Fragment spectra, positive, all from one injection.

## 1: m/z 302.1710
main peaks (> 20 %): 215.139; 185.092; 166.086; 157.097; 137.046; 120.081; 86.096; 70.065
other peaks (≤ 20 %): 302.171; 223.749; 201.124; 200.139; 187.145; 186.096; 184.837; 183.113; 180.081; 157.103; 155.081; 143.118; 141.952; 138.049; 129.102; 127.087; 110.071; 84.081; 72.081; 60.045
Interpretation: Likely formula C13H23N3O5 ([M+H]+, ion C13H24N3O5+). Class: Carboxylic acids and derivatives. Elutes at 31 s.
Ranked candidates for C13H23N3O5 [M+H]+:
- Ser-Pro-Val, CC(C)C(NC(=O)C1CCCN1C(=O)C(N)CO)C(=O)O (0.15)
- Ser-Val-Pro, CC(C)C(NC(=O)C(N)CO)C(=O)N1CCCC1C(=O)O (0.10)
- Pro-Ser-Val, CC(C)C(NC(=O)C(CO)NC(=O)C1CCCN1)C(=O)O (0.07)
- other (0.68)
Peaks:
- 302.171 precursor
- 215.139 C10H19N2O3+ loss of C3H5NO2
- 201.124 C9H17N2O3+
- 200.139 C9H18N3O2+
- 187.145 C9H19N2O2+
- 185.092 C8H13N2O3+
- 183.113 C9H15N2O2+
- 166.086 C9H12NO2+
- 157.097 C7H13N2O2+
- 155.081 C7H11N2O2+
- 143.118 C7H15N2O+
- 129.102 C6H13N2O+
- 127.087 C6H11N2O+
- 120.081 C8H10N+
- 110.071 C5H8N3+
- 86.096 C5H12N+
- 84.081 C5H10N+
- 72.081 C4H10N+
- 70.065 C4H8N+
- 60.045 C2H6NO+

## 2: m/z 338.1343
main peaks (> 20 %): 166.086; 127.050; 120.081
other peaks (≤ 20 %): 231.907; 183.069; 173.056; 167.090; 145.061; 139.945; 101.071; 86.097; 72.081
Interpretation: Tentatively Gly-Asp-Phe, NCC(=O)NC(CC(=O)O)C(=O)NC(Cc1ccccc1)C(=O)O or a related isomer (C15H19N3O6, [M+H]+). Elutes at 70 s.
Ranked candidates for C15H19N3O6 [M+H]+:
- Gly-Asp-Phe, NCC(=O)NC(CC(=O)O)C(=O)NC(Cc1ccccc1)C(=O)O (0.67)
- other (0.33)
Peaks:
- 173.056 C6H9N2O4+
- 166.086 C9H12NO2+
- 145.061 C5H9N2O3+
- 127.050 C5H7N2O2+
- 120.081 C8H10N+
- 101.071 C4H9N2O+
- 86.097 C5H12N+
- 72.081 C4H10N+

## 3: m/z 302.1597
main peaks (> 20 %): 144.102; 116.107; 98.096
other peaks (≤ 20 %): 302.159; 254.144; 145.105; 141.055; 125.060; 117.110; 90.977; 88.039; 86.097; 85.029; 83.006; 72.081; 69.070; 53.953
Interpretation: Likely formula C14H23NO6 ([M+H]+, ion C14H24NO6+). Elutes at 71 s.
Peaks:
- 302.159 precursor
- 144.102 C7H14NO2+
- 125.060 C7H9O2+
- 116.107 C6H14NO+
- 98.096 C6H12N+
- 88.039 C3H6NO2+
- 86.097 C5H12N+
- 72.081 C4H10N+
- 69.070 C5H9+

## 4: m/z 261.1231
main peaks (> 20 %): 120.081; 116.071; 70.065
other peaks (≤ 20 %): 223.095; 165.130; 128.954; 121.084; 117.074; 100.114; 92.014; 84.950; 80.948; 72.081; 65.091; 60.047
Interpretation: Tentatively cyclo(tyrosyl-prolyl), O=C1NC(Cc2ccc(O)cc2)C(=O)N2CCCC12 or a related isomer (C14H16N2O3, [M+H]+). Class: Carboxylic acids and derivatives. Elutes at 128 s.
Ranked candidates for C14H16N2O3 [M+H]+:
- cyclo(tyrosyl-prolyl), O=C1NC(Cc2ccc(O)cc2)C(=O)N2CCCC12 (0.69)
- cyclo(-L-Phe-D-6-Hyp), O=C1C(Cc2ccccc2)N=C(O)C2(O)CCCN12 (0.08)
- 3S-hydroxylcyclo(S-Pro-S-Phe), O=C1NC(Cc2ccccc2)C(=O)N2C(O)CCC12 (0.07)
- cyclo(Phe-4-Hyp), O=C1C(Cc2ccccc2)N=C(O)C2CC(O)CN12 (0.04)
- other (0.12)
Peaks:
- 120.081 C8H10N+
- 116.071 C5H10NO2+
- 72.081 C4H10N+
- 70.065 C4H8N+

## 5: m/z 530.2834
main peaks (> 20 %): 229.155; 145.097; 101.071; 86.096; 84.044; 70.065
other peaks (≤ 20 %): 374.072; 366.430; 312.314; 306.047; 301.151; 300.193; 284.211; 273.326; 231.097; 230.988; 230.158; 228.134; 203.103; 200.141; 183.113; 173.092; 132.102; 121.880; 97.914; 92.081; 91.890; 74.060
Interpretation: Likely formula C23H39N5O9 ([M+H]+, ion C23H40N5O9+). This scan alone may not settle the call. Elutes at 137 s.
Peaks:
- 301.151 C12H21N4O5+
- 300.193 C14H26N3O4+
- 231.097 C9H15N2O5+
- 229.155 C11H21N2O3+
- 228.134 C10H18N3O3+
- 203.103 C8H15N2O4+
- 183.113 C9H15N2O2+
- 173.092 C7H13N2O3+
- 145.097 C6H13N2O2+
- 132.102 C6H14NO2+
- 101.071 C4H9N2O+
- 86.096 C5H12N+
- 84.044 C4H6NO+
- 74.060 C3H8NO+
- 70.065 C4H8N+

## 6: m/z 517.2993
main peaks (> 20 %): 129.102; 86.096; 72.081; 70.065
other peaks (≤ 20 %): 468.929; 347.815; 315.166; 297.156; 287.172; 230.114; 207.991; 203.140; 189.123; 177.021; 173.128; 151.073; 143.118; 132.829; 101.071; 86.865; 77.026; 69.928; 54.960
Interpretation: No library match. No confident formula. Fragments with one fitting formula: 173.128 C8H17N2O2+, 143.118 C7H15N2O+, 129.102 C6H13N2O+, 101.071 C4H9N2O+, 86.096 C5H12N+, 72.081 C4H10N+, 70.065 C4H8N+. Often a marker: 86.096 (leucine or isoleucine immonium), 70.065 (proline immonium); isomers are possible. Elutes at 146 s.

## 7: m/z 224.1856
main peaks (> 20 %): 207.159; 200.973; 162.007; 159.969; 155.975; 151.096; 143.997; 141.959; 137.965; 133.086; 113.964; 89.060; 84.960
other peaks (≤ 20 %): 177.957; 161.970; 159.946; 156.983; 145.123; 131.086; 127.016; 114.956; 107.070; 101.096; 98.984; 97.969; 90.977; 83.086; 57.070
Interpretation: C10H22O4, seen as [M+NH4]+; assigned to Triethylene glycol monobutyl ether, CCCCOCCOCCOCCO. Much of the strong signal is not assigned to this ion. Elutes at 183 s.

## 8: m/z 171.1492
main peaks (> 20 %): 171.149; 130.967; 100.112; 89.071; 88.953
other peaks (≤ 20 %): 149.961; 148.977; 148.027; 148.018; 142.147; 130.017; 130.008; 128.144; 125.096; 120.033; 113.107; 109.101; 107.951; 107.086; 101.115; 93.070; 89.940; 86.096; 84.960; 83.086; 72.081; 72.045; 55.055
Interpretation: Likely formula C9H18N2O ([M+H]+, ion C9H19N2O+). Elutes at 186 s.
Ranked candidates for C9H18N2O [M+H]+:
- 3-Cyclohexyl-1,1-dimethylurea, CN(C)C(=O)NC1CCCCC1 (0.16)
- 1-Cyclohexyl-3-ethylurea, CCNC(=O)NC1CCCCC1 (0.04)
- other (0.80)
Peaks:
- 171.149 precursor
- 125.096 C8H13O+ loss of CH6N2
- 100.112 C6H14N+ loss of C3H5NO
- 89.071 C3H9N2O+ loss of C6H10
- 83.086 C6H11+ loss of C3H8N2O
- 72.081 C4H10N+ loss of C5H9NO
- 72.045 C3H6NO+ loss of C6H13N
- 55.055 C4H7+

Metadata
Organism or sample type: Mus sp.
Mass spectrometer: Q Exactive
Material: small intestine lumen contents
Project: Mice GI lumen contents
